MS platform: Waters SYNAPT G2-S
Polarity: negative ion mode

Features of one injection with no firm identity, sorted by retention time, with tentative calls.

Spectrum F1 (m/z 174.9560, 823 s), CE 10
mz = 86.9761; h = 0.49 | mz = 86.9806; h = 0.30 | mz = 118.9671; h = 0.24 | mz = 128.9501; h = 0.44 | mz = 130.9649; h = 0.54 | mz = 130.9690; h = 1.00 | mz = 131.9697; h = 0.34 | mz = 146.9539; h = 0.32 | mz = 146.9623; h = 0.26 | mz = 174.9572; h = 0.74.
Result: Reads as inorganic or metal-containing ion. A better scan would help confirm this. Estimated probability 0.78.

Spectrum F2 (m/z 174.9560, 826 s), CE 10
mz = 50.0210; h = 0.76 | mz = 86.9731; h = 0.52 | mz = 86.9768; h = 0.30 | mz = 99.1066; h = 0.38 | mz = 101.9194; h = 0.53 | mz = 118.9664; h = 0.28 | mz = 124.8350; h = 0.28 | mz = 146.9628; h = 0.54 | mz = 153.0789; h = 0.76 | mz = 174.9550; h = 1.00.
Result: Reads as inorganic or metal-containing ion. A better scan would help confirm this. Estimated probability 0.78.

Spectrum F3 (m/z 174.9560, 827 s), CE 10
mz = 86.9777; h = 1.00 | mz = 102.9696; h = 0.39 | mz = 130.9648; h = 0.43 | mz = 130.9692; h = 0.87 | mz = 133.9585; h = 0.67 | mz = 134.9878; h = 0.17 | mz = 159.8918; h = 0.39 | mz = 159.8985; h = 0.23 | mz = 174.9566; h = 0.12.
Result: Reads as inorganic or metal-containing ion. Estimated probability 0.80.

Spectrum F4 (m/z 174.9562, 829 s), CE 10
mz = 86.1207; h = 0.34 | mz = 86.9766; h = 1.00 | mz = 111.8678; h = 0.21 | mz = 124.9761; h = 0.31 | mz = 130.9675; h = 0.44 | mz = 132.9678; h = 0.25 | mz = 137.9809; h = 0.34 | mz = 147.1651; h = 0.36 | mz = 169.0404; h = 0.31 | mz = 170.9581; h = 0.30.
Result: Reads as inorganic or metal-containing ion. A better scan would help confirm this. Estimated probability 0.78.

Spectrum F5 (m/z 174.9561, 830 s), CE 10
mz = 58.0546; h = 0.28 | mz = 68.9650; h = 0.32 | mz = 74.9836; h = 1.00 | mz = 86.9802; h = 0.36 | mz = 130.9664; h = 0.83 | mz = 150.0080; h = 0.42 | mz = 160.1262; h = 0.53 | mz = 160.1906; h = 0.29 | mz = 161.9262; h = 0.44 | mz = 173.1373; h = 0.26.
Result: Best ion formula, uncertain: CH5O6P2-. Some main peaks are unassigned, so the spectrum may be mixed.

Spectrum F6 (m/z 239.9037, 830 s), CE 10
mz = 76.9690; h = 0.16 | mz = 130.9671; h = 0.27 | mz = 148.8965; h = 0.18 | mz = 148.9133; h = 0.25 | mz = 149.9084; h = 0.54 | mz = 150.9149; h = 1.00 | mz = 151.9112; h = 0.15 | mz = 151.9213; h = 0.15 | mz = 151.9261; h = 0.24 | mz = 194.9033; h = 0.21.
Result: Reads as inorganic or metal-containing ion. A better scan would help confirm this. Estimated probability 0.78.

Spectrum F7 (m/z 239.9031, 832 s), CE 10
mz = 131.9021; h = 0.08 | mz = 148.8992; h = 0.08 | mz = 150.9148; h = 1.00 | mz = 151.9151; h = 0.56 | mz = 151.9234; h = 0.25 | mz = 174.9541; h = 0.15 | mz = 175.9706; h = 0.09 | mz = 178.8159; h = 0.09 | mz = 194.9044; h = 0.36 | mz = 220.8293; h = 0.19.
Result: Reads as inorganic or metal-containing ion. Estimated probability 0.80.

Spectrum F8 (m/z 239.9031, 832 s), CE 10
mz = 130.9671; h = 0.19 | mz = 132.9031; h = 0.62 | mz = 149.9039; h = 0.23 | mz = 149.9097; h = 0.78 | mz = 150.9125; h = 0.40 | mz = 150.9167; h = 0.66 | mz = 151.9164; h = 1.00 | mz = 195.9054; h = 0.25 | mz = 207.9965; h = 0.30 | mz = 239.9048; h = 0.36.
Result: Reads as inorganic or metal-containing ion. A better scan would help confirm this. Estimated probability 0.78.

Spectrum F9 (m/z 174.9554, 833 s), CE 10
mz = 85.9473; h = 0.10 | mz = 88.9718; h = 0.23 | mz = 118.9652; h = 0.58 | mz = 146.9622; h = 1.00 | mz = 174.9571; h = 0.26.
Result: Reads as inorganic or metal-containing ion. A better scan would help confirm this. Estimated probability 0.75.

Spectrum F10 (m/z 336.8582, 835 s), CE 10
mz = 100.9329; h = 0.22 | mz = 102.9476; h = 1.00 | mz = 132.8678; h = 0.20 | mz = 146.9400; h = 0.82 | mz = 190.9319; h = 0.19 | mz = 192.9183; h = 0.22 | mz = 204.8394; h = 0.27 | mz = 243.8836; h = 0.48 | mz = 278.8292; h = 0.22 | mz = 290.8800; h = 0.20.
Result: Reads as inorganic or metal-containing ion. A better scan would help confirm this. Estimated probability 0.76.

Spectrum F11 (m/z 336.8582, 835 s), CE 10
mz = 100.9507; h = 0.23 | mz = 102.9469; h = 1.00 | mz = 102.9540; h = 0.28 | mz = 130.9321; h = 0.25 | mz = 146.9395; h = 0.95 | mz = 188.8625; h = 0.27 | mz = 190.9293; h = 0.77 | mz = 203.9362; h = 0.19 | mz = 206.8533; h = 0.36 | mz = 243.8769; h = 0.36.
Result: Reads as inorganic or metal-containing ion. A better scan would help confirm this. Estimated probability 0.77.

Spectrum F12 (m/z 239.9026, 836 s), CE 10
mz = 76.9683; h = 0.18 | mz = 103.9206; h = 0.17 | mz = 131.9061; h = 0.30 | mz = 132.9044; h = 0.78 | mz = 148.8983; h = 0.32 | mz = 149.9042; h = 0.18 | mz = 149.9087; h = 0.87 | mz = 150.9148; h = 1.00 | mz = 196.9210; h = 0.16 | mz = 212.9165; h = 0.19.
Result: Reads as inorganic or metal-containing ion. A better scan would help confirm this. Estimated probability 0.78.

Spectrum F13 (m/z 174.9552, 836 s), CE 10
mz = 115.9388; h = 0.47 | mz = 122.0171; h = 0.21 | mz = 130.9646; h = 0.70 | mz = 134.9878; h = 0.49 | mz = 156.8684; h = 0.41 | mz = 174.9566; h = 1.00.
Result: Best ion formula, uncertain: CH5O6P2-.

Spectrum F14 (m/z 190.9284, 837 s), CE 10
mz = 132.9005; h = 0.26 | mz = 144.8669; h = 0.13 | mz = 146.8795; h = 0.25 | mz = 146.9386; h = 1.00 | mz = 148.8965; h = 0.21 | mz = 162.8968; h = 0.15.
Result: Mass differences fit C2H4 to 162.8968, CO2 to 146.9386.

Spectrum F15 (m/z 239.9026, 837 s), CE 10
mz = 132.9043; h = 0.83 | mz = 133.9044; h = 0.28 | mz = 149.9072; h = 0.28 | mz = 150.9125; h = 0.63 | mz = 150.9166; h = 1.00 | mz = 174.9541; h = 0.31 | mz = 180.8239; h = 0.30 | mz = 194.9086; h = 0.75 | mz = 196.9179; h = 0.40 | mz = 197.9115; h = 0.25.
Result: Reads as inorganic or metal-containing ion. A better scan would help confirm this. Estimated probability 0.78.

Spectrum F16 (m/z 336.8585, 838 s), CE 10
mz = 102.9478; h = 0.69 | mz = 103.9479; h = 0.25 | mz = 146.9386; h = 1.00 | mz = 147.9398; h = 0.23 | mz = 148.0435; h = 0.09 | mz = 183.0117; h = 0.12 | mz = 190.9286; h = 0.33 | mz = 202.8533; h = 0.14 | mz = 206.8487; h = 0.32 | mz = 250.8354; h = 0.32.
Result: Reads as inorganic or metal-containing ion. Estimated probability 0.80.

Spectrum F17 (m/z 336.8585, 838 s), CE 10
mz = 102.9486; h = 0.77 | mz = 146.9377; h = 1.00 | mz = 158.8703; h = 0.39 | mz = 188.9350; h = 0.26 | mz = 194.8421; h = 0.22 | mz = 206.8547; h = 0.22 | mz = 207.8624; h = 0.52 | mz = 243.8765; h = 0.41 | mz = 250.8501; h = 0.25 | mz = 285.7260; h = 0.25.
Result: Reads as inorganic or metal-containing ion. A better scan would help confirm this. Estimated probability 0.77.

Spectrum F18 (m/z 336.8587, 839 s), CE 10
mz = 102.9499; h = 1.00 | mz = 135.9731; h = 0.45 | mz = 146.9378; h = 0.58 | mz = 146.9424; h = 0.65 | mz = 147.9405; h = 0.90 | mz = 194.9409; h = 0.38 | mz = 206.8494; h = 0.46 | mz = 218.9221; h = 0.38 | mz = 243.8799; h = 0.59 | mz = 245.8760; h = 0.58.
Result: Reads as inorganic or metal-containing ion. A better scan would help confirm this. Estimated probability 0.75.

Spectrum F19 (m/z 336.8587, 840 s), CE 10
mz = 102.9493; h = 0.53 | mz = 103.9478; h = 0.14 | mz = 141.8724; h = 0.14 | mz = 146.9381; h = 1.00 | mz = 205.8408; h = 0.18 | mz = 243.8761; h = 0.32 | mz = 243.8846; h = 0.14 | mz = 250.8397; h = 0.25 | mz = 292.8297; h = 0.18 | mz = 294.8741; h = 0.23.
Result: Reads as inorganic or metal-containing ion. A better scan would help confirm this. Estimated probability 0.75.

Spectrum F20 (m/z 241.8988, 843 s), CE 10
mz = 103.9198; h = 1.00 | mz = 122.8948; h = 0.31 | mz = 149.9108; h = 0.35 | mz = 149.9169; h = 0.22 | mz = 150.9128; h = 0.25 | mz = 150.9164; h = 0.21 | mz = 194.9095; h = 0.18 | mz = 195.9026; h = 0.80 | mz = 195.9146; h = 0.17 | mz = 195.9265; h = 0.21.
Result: Reads as inorganic or metal-containing ion. A better scan would help confirm this. Estimated probability 0.78.

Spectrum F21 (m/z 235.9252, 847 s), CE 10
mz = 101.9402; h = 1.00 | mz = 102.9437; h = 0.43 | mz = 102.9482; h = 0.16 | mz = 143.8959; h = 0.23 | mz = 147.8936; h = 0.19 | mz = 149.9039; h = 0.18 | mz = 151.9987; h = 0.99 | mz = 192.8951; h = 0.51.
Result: Reads as inorganic or metal-containing ion. A better scan would help confirm this. Estimated probability 0.78.

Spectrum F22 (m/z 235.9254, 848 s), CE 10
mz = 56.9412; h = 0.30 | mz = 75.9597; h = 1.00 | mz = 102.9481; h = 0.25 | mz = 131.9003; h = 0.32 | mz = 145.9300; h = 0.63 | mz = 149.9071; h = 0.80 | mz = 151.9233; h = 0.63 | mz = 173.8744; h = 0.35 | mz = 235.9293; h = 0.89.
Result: Reads as inorganic or metal-containing ion. A better scan would help confirm this. Estimated probability 0.78.

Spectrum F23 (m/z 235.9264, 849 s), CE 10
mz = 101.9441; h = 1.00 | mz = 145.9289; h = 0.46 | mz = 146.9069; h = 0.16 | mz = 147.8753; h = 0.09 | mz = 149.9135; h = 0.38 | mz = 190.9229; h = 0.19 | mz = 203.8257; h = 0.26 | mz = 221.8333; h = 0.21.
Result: Reads as inorganic or metal-containing ion. A better scan would help confirm this. Estimated probability 0.78.

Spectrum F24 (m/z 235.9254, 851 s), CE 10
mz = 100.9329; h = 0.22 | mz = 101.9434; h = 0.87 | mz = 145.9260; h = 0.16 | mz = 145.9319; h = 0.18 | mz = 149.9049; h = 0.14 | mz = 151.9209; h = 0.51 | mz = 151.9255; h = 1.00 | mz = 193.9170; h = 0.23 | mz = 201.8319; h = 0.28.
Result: Reads as inorganic or metal-containing ion. A better scan would help confirm this. Estimated probability 0.78.

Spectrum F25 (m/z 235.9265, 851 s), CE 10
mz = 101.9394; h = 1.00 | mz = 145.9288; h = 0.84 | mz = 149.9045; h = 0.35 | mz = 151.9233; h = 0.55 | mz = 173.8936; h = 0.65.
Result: Reads as inorganic or metal-containing ion. A better scan would help confirm this. Estimated probability 0.78.

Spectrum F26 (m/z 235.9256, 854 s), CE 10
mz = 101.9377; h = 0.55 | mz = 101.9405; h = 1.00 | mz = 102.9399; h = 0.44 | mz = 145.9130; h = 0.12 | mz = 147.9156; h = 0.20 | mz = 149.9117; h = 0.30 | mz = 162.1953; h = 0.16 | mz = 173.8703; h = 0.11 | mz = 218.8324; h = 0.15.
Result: Reads as inorganic or metal-containing ion. Estimated probability 0.80.

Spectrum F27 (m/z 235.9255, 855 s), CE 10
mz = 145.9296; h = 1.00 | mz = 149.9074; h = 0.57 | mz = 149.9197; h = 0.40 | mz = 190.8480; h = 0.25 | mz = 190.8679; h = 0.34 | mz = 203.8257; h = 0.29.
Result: Reads as inorganic or metal-containing ion. A better scan would help confirm this. Estimated probability 0.78.

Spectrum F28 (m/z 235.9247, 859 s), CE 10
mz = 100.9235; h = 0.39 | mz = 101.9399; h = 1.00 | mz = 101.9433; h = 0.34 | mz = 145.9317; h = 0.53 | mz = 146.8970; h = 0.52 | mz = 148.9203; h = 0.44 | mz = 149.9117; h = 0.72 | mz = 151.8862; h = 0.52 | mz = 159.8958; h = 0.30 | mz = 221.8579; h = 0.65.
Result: Reads as inorganic or metal-containing ion. A better scan would help confirm this. Estimated probability 0.78.

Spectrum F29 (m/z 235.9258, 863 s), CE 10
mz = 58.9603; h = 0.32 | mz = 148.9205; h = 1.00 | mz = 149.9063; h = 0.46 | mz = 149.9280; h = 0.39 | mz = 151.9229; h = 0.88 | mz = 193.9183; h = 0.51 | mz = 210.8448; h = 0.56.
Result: Reads as inorganic or metal-containing ion. A better scan would help confirm this. Estimated probability 0.78.

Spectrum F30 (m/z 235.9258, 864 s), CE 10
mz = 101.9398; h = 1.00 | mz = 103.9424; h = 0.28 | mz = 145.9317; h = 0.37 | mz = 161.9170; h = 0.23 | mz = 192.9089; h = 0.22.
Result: Reads as inorganic or metal-containing ion. A better scan would help confirm this. Estimated probability 0.78.

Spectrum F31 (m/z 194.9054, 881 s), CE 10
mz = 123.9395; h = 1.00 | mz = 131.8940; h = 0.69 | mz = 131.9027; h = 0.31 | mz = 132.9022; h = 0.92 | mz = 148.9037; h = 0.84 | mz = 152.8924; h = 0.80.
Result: Reads as inorganic or metal-containing ion. Estimated probability 0.80.

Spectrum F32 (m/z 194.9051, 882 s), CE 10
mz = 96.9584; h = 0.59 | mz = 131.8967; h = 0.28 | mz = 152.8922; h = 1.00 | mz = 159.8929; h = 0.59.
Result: Reads as inorganic or metal-containing ion. A better scan would help confirm this. Estimated probability 0.78.

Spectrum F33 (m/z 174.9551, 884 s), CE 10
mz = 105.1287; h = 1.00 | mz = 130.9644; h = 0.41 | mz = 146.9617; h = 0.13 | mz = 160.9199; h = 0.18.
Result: Best ion formula, uncertain: CH5O6P2-. Some main peaks are unassigned, so the spectrum may be mixed.

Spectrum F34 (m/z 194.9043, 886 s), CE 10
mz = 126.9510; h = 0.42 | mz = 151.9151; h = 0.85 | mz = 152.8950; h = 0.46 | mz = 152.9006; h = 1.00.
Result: Reads as inorganic or metal-containing ion. A better scan would help confirm this. Estimated probability 0.78.
